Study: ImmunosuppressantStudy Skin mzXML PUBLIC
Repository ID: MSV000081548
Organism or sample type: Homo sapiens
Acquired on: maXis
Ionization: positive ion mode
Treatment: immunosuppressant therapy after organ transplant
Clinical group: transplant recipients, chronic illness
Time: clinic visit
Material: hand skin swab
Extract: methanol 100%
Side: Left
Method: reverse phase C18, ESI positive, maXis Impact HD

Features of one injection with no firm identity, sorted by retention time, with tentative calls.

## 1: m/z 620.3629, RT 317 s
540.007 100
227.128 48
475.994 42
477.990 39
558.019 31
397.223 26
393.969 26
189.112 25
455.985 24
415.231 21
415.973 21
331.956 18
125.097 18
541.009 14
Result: Ion formula C30H54NO12+; adduct and structure open. Some main peaks are unassigned, so the spectrum may be mixed.

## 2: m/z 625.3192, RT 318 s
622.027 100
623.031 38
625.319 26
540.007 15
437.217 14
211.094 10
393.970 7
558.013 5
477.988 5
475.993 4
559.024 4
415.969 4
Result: Ion formula probably C30H50NaO12+. This scan alone may not settle the call. Some main peaks are unassigned, so the spectrum may be mixed.

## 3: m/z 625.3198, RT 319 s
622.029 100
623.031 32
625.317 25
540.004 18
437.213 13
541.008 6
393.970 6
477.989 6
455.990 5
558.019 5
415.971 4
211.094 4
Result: Ion formula C30H50NaO12+; adduct and structure open. This ion alone may not settle the call. Some main peaks are unassigned, so the spectrum may be mixed.

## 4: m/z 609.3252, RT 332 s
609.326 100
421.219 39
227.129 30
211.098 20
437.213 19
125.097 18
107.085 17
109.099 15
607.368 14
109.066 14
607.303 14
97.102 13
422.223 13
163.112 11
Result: Ion formula probably C30H50NaO11+. This ion alone may not settle the call.

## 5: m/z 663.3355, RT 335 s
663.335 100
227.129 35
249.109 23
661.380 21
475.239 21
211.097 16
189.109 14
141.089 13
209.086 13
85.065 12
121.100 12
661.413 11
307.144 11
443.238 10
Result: Ion formula probably C33H52NaO12+. This ion alone may not settle the call.

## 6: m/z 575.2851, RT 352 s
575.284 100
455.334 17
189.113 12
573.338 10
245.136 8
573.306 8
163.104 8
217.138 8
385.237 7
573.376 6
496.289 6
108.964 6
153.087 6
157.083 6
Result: No confident formula. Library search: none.

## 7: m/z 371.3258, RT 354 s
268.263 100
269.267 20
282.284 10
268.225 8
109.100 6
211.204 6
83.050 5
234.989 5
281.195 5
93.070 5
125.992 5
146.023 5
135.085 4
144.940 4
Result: Ion formula C21H43N2O3+; adduct and structure open. This scan alone may not settle the call.

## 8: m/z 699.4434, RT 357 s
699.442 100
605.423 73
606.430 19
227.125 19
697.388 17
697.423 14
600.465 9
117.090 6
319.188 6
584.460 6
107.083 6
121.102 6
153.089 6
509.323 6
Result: No confident formula. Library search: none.

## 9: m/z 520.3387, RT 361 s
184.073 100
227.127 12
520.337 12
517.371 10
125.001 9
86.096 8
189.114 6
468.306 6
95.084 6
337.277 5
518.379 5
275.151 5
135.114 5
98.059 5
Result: A weak lead: LPC 18:2, C26H50NO7P, [M+H]+.

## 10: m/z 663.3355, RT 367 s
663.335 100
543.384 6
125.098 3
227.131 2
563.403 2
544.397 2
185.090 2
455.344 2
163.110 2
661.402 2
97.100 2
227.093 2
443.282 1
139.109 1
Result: No confident formula. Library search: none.

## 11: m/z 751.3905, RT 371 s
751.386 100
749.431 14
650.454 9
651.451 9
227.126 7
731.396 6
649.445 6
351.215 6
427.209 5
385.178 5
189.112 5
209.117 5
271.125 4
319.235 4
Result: No confident formula. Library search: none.

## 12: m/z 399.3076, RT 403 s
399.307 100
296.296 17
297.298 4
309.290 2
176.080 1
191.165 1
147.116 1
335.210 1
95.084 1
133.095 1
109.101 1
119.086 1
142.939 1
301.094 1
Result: By mass alone: 119.086 C9H11+, 109.101 C8H13+. No confident formula. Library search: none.

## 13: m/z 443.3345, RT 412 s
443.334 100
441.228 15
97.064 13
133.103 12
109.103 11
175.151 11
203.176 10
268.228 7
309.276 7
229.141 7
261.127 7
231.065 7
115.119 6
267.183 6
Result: Ion formula probably C23H48NaO6+. This ion alone may not settle the call.

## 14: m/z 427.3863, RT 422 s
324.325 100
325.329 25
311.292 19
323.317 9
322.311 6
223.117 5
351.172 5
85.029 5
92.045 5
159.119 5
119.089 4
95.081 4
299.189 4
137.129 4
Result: Ion formula probably C25H51N2O3+. This scan alone may not settle the call.
Ranked candidates for C25H50N2O3 [M+H]+: carboxymethyl-dimethyl-[3-(octadecanoylamino)propyl]azanium, CCCCCCCCCCCCCCCCCC(=O)NCCC[N+](C)(C)CC(=O)[O-] (0.31); CC(C)CCCCCCCCCCCCCCC(=O)NCCC[N+](C)(C)CC(=O)[O-] (0.08); other (0.61)

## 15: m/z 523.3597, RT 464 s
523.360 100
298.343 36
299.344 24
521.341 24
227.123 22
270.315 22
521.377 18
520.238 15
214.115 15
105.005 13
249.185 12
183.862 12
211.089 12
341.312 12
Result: Ion formula C28H52NaO7+; adduct and structure open. This scan alone may not settle the call.

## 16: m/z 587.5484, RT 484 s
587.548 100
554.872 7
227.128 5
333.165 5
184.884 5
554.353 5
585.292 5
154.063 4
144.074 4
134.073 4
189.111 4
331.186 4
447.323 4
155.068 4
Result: Ion formula probably C36H72N2NaO2+. This ion alone may not settle the call.

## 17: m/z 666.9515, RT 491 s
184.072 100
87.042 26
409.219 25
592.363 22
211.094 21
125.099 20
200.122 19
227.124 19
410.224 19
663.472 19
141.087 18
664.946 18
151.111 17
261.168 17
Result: No confident formula. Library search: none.

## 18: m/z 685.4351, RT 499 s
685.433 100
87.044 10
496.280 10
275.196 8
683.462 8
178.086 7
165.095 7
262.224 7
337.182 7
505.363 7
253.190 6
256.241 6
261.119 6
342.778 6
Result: Ion formula C42H63NaO4P+; adduct and structure open. This ion alone may not settle the call.

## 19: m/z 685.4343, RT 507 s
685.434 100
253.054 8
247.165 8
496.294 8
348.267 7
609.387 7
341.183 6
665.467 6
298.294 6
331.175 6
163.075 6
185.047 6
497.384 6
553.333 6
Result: Ion formula C42H63NaO4P+; adduct and structure open. This ion alone may not settle the call.

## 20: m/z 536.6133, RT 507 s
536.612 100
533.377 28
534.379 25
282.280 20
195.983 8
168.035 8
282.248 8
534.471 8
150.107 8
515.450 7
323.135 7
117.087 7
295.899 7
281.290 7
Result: Ion formula probably C37H78N+. This scan alone may not settle the call.

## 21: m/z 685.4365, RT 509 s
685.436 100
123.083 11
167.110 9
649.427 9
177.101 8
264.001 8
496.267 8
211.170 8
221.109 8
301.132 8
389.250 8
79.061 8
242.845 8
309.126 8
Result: Ion formula probably C42H63NaO4P+. This ion alone may not settle the call.

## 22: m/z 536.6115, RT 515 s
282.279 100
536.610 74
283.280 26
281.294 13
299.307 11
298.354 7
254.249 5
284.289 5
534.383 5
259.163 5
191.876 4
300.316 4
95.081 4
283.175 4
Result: Ion formula probably C37H78N+. Some main peaks are unassigned, so the spectrum may be mixed.

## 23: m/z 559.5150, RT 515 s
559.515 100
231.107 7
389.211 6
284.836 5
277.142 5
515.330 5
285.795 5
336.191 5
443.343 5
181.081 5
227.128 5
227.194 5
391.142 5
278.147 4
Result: Ion formula probably C34H68N2NaO2+. This ion alone may not settle the call.

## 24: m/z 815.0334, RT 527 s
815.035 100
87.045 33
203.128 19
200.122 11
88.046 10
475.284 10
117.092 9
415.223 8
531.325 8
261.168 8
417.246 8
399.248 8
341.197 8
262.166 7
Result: By mass alone: 117.092 C6H13O2+, 87.045 C4H7O2+. No confident formula. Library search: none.

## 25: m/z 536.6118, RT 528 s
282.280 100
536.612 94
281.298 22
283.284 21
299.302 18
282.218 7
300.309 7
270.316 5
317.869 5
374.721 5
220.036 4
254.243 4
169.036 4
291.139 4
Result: Ion formula probably C37H78N+. Some main peaks are unassigned, so the spectrum may be mixed.

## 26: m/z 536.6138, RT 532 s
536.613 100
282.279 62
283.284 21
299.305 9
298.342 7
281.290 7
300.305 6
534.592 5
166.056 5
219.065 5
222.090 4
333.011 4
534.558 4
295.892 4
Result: Ion formula C37H78N+; adduct and structure open. This scan alone may not settle the call.

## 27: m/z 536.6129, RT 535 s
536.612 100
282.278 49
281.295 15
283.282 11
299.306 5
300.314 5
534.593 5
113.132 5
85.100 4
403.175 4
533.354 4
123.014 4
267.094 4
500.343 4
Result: Fragments: 113.132 C8H17+, 85.100 C6H13+. Ion formula probably C37H78N+.

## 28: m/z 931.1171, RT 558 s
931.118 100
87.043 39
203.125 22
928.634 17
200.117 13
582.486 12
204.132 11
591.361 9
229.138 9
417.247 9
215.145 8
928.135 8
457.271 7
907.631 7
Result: By mass alone: 87.043 C4H7O2+. No confident formula. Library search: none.

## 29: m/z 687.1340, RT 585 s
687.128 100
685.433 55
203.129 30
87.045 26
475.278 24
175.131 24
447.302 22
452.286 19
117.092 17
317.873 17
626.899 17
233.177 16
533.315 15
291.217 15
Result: By mass alone: 117.092 C6H13O2+, 87.045 C4H7O2+. No confident formula. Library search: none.
